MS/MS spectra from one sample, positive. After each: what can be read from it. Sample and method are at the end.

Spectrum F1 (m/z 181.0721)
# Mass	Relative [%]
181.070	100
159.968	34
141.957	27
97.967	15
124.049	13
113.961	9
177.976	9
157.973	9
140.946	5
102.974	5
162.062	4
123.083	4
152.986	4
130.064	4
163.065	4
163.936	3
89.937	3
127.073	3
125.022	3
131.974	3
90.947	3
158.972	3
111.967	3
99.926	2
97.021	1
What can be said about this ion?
Likely inorganic or metal-containing ion. Eluted at 1.5 min.

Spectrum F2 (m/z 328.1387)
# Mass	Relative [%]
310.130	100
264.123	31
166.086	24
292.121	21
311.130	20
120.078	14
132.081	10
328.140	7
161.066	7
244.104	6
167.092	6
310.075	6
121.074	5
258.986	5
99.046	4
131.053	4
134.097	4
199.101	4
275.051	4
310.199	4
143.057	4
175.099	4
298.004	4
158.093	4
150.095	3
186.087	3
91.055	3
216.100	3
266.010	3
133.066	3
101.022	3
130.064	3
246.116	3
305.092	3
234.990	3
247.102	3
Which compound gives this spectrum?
Ion C15H22NO7+, likely [M+H]+ of C15H21NO7; structure open. Eluted at 1.5 min.

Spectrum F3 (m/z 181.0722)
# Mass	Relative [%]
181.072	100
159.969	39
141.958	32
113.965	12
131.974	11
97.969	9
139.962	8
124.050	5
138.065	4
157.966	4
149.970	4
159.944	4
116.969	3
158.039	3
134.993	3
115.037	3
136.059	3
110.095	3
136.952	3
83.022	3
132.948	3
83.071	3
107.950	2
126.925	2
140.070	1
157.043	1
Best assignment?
Likely inorganic or metal-containing ion. Eluted at 1.5 min.

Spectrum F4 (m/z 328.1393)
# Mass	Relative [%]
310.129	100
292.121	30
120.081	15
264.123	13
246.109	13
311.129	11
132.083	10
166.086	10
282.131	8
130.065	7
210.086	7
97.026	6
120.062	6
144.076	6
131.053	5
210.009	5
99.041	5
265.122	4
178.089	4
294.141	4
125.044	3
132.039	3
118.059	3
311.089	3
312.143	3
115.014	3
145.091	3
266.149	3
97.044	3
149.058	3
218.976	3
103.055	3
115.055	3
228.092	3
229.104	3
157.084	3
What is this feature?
Ion formula C15H22NO7+; adduct and structure open. Eluted at 1.5 min.

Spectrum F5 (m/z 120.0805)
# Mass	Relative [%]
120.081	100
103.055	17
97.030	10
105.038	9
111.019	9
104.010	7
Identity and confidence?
Tentative composition C8H10N+. Eluted at 1.6 min.

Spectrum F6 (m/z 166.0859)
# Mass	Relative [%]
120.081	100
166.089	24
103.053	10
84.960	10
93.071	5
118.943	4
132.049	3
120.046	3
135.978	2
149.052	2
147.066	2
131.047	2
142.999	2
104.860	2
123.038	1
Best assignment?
Ion formula C9H12NO2+; adduct and structure open. A better scan would help confirm this. Eluted at 1.6 min.
Structure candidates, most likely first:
  Cinnamic acid, O=C(O)C=Cc1ccccc1 as [M+NH4]+ (0.20)
  Phenylalanine, NC(Cc1ccccc1)C(=O)O as [M+H]+ (0.11)
  none of these (0.69)

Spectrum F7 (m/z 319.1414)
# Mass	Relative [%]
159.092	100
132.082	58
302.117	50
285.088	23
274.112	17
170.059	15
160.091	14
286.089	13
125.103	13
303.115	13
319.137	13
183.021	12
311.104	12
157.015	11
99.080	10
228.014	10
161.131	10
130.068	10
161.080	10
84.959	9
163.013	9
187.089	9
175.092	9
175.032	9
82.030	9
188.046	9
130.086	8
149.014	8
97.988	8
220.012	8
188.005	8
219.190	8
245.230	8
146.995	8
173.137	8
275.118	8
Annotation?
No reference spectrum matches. No formula scored well. By mass alone: 161.080 C7H13O4+, 159.092 C10H11N2+, 130.086 C6H12NO2+. Eluted at 1.6 min.

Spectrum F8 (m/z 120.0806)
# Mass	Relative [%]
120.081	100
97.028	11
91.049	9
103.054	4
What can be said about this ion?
Ion formula C8H10N+; adduct and structure open. Eluted at 1.6 min.

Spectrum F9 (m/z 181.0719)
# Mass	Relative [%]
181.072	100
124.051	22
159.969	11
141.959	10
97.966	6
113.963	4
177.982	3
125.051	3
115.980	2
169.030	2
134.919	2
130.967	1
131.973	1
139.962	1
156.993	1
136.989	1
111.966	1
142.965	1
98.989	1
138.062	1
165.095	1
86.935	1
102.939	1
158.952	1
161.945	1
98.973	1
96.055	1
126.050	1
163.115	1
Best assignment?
Likely Theophylline, Cn1c(=O)c2[nH]cnc2n(C)c1=O (C7H8N4O2, [M+H]+). Eluted at 1.7 min.

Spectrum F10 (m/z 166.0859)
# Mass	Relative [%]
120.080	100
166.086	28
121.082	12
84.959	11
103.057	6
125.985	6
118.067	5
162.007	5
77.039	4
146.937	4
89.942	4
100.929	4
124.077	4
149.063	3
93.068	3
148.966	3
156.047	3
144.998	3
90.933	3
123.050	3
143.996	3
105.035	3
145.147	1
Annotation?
Phenylalanine, NC(Cc1ccccc1)C(=O)O; C9H11NO2, [M+H]+. No standard was run. Likely class: Carboxylic acids and derivatives. A better scan would help confirm this. Eluted at 1.7 min.
Structure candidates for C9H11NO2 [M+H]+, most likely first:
  Phenylalanine, NC(Cc1ccccc1)C(=O)O (0.92)
  none of these (0.08)

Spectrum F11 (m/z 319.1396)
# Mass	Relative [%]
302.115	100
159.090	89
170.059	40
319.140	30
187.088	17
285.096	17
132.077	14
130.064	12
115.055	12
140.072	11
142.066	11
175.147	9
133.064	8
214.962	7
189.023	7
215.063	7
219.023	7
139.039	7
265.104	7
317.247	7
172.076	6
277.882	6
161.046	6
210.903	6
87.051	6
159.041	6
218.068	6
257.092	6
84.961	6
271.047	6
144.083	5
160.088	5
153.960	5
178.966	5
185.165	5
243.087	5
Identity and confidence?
Ion C15H19N4O4+, likely [M+H]+ of C15H18N4O4; structure open. Eluted at 1.7 min.

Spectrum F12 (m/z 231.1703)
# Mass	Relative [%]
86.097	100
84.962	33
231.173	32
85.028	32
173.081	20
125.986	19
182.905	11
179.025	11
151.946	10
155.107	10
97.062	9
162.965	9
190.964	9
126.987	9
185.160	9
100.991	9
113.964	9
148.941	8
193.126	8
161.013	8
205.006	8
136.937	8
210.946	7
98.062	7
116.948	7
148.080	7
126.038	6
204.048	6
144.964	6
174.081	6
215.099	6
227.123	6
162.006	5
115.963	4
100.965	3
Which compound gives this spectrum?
Main product ions: 155.107 C9H15O2+, 86.097 C5H12N+, 85.028 C4H5O2+. Ion C11H23N2O3+, likely [M+H]+ of C11H22N2O3; structure open. Likely class: Carboxylic acids and derivatives. Eluted at 1.7 min.
Structure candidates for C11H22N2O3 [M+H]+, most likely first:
  H-Ile-Val-OH, CCC(C)C(N)C(=O)NC(C(=O)O)C(C)C (0.07)
  Leucylvaline, CC(C)CC(N)C(=O)NC(C(=O)O)C(C)C (0.05)
  none of these (0.88)

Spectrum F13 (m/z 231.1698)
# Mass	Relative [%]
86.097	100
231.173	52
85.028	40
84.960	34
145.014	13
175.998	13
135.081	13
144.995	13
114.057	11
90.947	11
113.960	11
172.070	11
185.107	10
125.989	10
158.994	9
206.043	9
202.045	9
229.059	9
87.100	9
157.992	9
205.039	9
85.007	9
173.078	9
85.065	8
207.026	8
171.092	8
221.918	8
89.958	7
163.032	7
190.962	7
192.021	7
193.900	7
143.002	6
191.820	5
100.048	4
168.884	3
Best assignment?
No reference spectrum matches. No formula scored well. By mass alone: 85.065 C5H9O+, 85.028 C4H5O2+. Eluted at 1.7 min.

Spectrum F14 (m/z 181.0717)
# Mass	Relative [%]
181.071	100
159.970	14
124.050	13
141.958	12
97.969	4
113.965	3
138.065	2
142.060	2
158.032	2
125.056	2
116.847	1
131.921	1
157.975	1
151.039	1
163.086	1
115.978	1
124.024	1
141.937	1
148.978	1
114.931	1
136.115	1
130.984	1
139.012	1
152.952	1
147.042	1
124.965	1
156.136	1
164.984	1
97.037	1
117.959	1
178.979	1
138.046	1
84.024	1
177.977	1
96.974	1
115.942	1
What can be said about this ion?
Likely inorganic or metal-containing ion. Eluted at 1.7 min.

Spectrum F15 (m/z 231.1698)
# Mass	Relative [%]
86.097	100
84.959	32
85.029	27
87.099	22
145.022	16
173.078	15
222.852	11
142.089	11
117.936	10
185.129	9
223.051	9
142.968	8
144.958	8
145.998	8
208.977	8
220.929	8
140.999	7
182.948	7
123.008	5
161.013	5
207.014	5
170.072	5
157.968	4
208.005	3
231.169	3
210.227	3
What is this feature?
Ion formula C11H23N2O3+; adduct and structure open. A better scan would help confirm this. Eluted at 1.7 min.

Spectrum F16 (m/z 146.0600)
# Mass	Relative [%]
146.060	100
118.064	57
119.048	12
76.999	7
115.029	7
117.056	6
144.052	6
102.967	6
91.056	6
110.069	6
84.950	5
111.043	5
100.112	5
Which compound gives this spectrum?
Ion formula C9H8NO+; adduct and structure open. May be an in-source fragment. Eluted at 1.7 min.

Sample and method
Sample origin: Homo sapiens
MS platform: maXis 4G
Preparation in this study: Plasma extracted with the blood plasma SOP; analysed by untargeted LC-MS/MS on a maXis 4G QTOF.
Clinical group: healthy
Material: blood plasma
Project: Nobel twin study blood plasma
MassIVE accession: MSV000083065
